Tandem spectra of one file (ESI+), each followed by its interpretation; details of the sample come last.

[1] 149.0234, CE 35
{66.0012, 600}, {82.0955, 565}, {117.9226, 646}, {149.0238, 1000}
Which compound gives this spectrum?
Tentative composition C8H5O3+. Some main peaks are unassigned, so the spectrum may be mixed. tR 590 s.

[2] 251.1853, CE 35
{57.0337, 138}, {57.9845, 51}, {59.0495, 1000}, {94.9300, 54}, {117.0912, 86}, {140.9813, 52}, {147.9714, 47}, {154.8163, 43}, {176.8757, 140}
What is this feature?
Tentatively Tetrapropylene glycol, CC(O)COC(C)COC(C)COC(C)CO (C12H26O5, [M+H]+). Confidence 0.53. tR 585 s.
Peak formulas, by exact mass: m/z 117.0912 C6H13O2+ (loss of C6H14O3) | m/z 59.0495 C3H7O+ (loss of C9H20O4) | m/z 57.0337 C3H5O+ (loss of C9H22O4)
Possible structures for C12H26O5 [M+H]+ (probability): 53% Tetrapropylene glycol, CC(O)COC(C)COC(C)COC(C)CO | 6% CC(O)COC(C)COCC(C)OCC(C)O | 5% 1-[2-[2-(2-hydroxypropoxy)propoxy]propoxy]propan-2-ol, CC(O)COCC(C)OCC(C)OCC(C)O | 5% CC(O)COCC(C)OC(C)COCC(C)O | 5% 3-[3-[3-(3-hydroxypropoxy)propoxy]propoxy]propan-1-ol, OCCCOCCCOCCCOCCCO | 26% other

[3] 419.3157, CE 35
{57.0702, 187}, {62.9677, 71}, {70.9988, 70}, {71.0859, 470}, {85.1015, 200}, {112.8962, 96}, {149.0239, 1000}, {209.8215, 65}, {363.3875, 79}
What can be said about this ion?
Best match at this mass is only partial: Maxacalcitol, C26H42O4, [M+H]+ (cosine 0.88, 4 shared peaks). Ranked ion formulas (unconfirmed): C26H43O4+ (score 0.75, explains 65%). Under C26H43O4+: main product ions: 149.0239 C8H5O3+, 85.1015 C6H13+, 71.0859 C5H11+, 57.0702 C4H9+. tR 585 s.

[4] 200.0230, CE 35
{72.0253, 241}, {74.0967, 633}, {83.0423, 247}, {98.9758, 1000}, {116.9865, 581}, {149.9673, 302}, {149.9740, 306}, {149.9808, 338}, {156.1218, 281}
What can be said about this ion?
Reads as inorganic or metal-containing ion. Confidence 0.80. tR 590 s.

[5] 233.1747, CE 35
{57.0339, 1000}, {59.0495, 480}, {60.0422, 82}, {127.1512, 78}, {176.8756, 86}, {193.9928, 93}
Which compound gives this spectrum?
Tentative composition C12H25O4+. Confidence 0.88. tR 587 s.
Peak formulas, by exact mass: m/z 59.0495 C3H7O+ (loss of C9H18O3) | m/z 57.0339 C3H5O+ (loss of C9H20O3)
Possible structures (probability): 4% CC(O)COC(C)COCC(C)OCC(C)O as [M+H-H2O]+ | 4% Tetrapropylene glycol, CC(O)COC(C)COC(C)COC(C)CO as [M+H-H2O]+ | 3% CC=COCC(C)OCC(C)OCC(C)O as [M+H]+ | 89% other

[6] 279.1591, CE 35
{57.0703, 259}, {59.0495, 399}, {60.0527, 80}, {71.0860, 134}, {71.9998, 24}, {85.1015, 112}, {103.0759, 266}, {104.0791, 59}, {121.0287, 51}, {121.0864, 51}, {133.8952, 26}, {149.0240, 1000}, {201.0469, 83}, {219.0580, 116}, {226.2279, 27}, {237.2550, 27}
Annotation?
Ion C16H23O4+, likely [M+H]+ of C16H22O4; structure open. Confidence 0.99. The spectrum may be mixed. tR 586 s.
Peak formulas, by exact mass: m/z 149.0240 C8H5O3+ (loss of C8H18O) | m/z 121.0864 C5H13O3+ (loss of C11H10O) | m/z 121.0287 C7H5O2+ (loss of C9H18O2) | m/z 103.0759 C5H11O2+ (loss of C11H12O2) | m/z 85.1015 C6H13+ (loss of C10H10O4) | m/z 71.0860 C5H11+ | m/z 59.0495 C3H7O+ | m/z 57.0703 C4H9+
Possible structures for C16H22O4 [M+H]+ (probability): 30% MEHP, CCCCC(CC)COC(=O)c1ccccc1C(=O)O | 10% Dibutyl phthalate, CCCCOC(=O)c1ccccc1C(=O)OCCCC | 6% Diisobutyl phthalate, CC(C)COC(=O)c1ccccc1C(=O)OCC(C)C | 5% Octyl hydrogen phthalate, CCCCCCCCOC(=O)c1ccccc1C(=O)O | 49% other

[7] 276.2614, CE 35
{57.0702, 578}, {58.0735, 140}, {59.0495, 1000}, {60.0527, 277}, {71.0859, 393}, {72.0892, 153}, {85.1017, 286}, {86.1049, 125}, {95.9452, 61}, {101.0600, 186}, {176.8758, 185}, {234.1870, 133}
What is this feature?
Ion C16H35O3+, likely [M+H]+ of C16H34O3; structure open. The selected precursor is its M+1 isotope peak. Confidence 0.92. tR 587 s.

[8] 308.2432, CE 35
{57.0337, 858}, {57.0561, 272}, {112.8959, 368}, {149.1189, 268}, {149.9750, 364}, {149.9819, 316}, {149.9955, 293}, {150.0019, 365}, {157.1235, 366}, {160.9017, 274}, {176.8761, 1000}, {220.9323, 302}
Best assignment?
Tentative composition C15H34NO5+. This ion alone may not settle the call. Some main peaks are unassigned, so the spectrum may be mixed. tR 588 s.

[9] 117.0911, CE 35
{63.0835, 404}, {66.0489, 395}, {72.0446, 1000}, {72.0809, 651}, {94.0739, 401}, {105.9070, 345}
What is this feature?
Ion C6H13O2+, likely [M+H]+ of C6H12O2; structure open. Some main peaks are unassigned, so the spectrum may be mixed. tR 586 s.

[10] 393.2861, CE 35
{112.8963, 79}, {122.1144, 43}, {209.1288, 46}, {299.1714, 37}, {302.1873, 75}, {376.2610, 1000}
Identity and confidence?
[M+NH4]+ of C21H33N3O3; a weak lead is CC(C)(C)C(=O)Nc1cc(NC(=O)C(C)(C)C)cc(NC(=O)C(C)(C)C)c1 or something close to it. Likely class: Benzene and substituted derivatives. Confidence 0.51. tR 588 s.
Peak formulas, by exact mass: m/z 376.2610 C21H34N3O3+ (loss of NH3) | m/z 209.1288 C11H17N2O2+ (loss of C10H20N2O)
Possible structures for C21H33N3O3 [M+NH4]+ (probability): 43% CC(C)(C)C(=O)Nc1cc(NC(=O)C(C)(C)C)cc(NC(=O)C(C)(C)C)c1 | 57% other

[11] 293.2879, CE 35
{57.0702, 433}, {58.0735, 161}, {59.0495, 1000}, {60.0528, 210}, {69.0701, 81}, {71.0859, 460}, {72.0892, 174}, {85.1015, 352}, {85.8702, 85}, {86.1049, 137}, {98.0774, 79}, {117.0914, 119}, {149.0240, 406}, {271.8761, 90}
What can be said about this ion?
Ion C16H38NO3+, likely [M+NH4]+ of C16H34O3; structure open. The selected precursor is its M+1 isotope peak. Confidence 0.89. tR 589 s.

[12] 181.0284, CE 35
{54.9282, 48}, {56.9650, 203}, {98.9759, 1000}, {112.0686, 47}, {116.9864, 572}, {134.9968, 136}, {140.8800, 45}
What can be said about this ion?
Reads as inorganic or metal-containing ion. Confidence 0.80. tR 589 s.

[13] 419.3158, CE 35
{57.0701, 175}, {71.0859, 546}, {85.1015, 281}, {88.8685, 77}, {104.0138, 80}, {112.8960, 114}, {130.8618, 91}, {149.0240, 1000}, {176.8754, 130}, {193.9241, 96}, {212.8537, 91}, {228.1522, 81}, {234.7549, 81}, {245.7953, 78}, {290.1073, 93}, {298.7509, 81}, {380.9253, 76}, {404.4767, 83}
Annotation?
Ion C26H43O4+, likely [M+H]+ of C26H42O4; structure open. A better scan would help confirm this. Confidence 0.93. tR 591 s.
Peak formulas, by exact mass: m/z 149.0240 C8H5O3+ | m/z 85.1015 C6H13+ | m/z 71.0859 C5H11+ | m/z 57.0701 C4H9+
Possible structures for C26H42O4 [M+H]+ (probability): 30% Diisononyl phthalate, CC(C)CCCCCCOC(=O)c1ccccc1C(=O)OCCCCCCC(C)C | 6% Bis(3,5,5-trimethylhexyl) phthalate, CC(CCOC(=O)c1ccccc1C(=O)OCCC(C)CC(C)(C)C)CC(C)(C)C | 3% Dinonyl phthalate, CCCCCCCCCOC(=O)c1ccccc1C(=O)OCCCCCCCCC | 3% Octyl decyl phthalate, CCCCCCCCCCOC(=O)c1ccccc1C(=O)OCCCCCCCC | 58% other

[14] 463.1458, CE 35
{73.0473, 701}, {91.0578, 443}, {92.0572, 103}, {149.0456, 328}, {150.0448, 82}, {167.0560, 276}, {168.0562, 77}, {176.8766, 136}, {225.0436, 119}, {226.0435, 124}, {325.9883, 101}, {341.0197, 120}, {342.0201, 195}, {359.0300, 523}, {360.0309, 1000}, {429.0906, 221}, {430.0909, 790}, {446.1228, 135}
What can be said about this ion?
Reads as siloxane background ion. Confidence 0.95. tR 587 s.

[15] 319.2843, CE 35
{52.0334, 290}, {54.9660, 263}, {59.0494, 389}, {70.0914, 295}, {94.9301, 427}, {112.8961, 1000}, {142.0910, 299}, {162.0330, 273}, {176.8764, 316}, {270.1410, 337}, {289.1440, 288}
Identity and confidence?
Tentative composition C18H39O4+. This ion alone may not settle the call. Some main peaks are unassigned, so the spectrum may be mixed. tR 589 s.

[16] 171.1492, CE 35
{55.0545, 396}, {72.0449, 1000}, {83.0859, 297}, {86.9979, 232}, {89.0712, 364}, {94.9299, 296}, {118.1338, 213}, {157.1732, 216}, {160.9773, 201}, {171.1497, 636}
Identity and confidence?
Tentatively 3-Cyclohexyl-1,1-dimethylurea, CN(C)C(=O)NC1CCCCC1 (C9H18N2O, [M+H]+). Confidence 0.58. tR 589 s.
Peak formulas, by exact mass: m/z 171.1497 C9H19N2O+ (precursor) | m/z 89.0712 C3H9N2O+ (loss of C6H10) | m/z 83.0859 C6H11+ (loss of C3H8N2O) | m/z 72.0449 C3H6NO+ (loss of C6H13N) | m/z 55.0545 C4H7+ (loss of C5H12N2O)
Possible structures for C9H18N2O [M+H]+ (probability): 58% 3-Cyclohexyl-1,1-dimethylurea, CN(C)C(=O)NC1CCCCC1 | 5% N,N,4,4,6-pentamethyl-5,6-dihydro-1,3-oxazin-2-amine, CC1CC(C)(C)N=C(N(C)C)O1 | 37% other

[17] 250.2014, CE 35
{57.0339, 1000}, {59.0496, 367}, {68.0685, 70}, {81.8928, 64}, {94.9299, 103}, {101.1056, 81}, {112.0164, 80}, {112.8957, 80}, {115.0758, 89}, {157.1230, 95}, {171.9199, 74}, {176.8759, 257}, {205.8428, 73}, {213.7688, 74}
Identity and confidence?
Ion C12H28NO4+, likely [M+NH4]+ of C12H24O4; structure open. A better scan would help confirm this. Confidence 0.76. tR 589 s.
Peak formulas, by exact mass: m/z 157.1230 C9H17O2+ (loss of C3H11NO2) | m/z 115.0758 C6H11O2+ (loss of C6H17NO2) | m/z 59.0496 C3H7O+ (loss of C9H21NO3) | m/z 57.0339 C3H5O+ (loss of C9H23NO3)
Possible structures for C12H24O4 [M+NH4]+ (probability): 31% C=CCOCC(C)OCC(C)OCC(C)O | 7% 2-[2-(2-prop-2-enoxypropoxy)propoxy]propan-1-ol, C=CCOC(C)COC(C)COC(C)CO | 62% other

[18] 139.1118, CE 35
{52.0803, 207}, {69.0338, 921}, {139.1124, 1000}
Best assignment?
Composition C9H15O+; not identified further. A better scan would help confirm this. Confidence 0.98. tR 588 s.
Peak formulas, by exact mass: m/z 139.1124 C9H15O+ (precursor) | m/z 69.0338 C4H5O+ (loss of C5H10)
Possible structures for C9H14O [M+H]+ (probability): 33% Isophorone, CC1=CC(=O)CC(C)(C)C1 | 67% other

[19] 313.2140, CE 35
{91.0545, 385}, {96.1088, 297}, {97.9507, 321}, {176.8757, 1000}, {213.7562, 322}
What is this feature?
Composition C16H34KO3+; not identified further. This ion alone may not settle the call. Some main peaks are unassigned, so the spectrum may be mixed. tR 586 s.

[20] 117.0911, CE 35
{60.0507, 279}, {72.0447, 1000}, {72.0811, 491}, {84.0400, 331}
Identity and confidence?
Tentative composition C6H13O2+. Some main peaks are unassigned, so the spectrum may be mixed. tR 591 s.

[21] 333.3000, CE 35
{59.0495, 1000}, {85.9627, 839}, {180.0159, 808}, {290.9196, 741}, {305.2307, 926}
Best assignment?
Tentative composition C19H41O4+. Some main peaks are unassigned, so the spectrum may be mixed. tR 589 s.

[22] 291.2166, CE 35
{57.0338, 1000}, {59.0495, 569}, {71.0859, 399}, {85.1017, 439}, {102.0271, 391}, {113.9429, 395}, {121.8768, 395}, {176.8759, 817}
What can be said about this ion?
Tentative composition C15H31O5+. Confidence 0.69. tR 589 s.
Peak formulas, by exact mass: m/z 85.1017 C6H13+ | m/z 71.0859 C5H11+ | m/z 59.0495 C3H7O+ | m/z 57.0338 C3H5O+

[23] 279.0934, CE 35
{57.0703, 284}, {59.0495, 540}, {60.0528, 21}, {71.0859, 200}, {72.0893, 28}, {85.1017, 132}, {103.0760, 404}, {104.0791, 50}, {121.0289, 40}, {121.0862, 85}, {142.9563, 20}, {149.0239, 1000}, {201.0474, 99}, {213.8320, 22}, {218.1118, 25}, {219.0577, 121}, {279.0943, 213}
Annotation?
Tentative composition C18H16OP+. Some main peaks are unassigned, so the spectrum may be mixed. The spectrum may be mixed. tR 589 s.

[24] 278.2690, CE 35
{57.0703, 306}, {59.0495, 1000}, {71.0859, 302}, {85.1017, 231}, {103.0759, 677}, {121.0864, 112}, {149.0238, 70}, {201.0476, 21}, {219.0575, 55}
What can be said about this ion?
[M+NH4]+ of C15H32O3; a weak lead is 1-[2-(2-methoxyethoxy)ethoxy]decane, CCCCCCCCCCOCCOCCOC or something close to it. Confidence 0.52. tR 588 s.
Peak formulas, by exact mass: m/z 121.0864 C5H13O3+ (loss of C10H23N) | m/z 103.0759 C5H11O2+ (loss of C10H25NO) | m/z 85.1017 C6H13+ (loss of C9H23NO3) | m/z 71.0859 C5H11+ | m/z 59.0495 C3H7O+ | m/z 57.0703 C4H9+
Possible structures for C15H32O3 [M+NH4]+ (probability): 52% 1-[2-(2-methoxyethoxy)ethoxy]decane, CCCCCCCCCCOCCOCCOC | 4% 2-(1-decoxypropan-2-yloxy)ethanol, CCCCCCCCCCOCC(C)OCCO | 44% other

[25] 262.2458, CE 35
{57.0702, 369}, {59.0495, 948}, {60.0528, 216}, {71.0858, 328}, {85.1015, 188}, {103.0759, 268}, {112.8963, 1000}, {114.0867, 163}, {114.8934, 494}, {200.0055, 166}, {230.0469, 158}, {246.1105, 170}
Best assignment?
Composition C15H33O3+; not identified further. The selected precursor is its M+1 isotope peak. tR 590 s.

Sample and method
Sample origin: Vibrio cholerae
MS platform: Thermo Fusion Orbitrap
Method: hilic pos
Strain: N16961 background
Material: bacterial cells
This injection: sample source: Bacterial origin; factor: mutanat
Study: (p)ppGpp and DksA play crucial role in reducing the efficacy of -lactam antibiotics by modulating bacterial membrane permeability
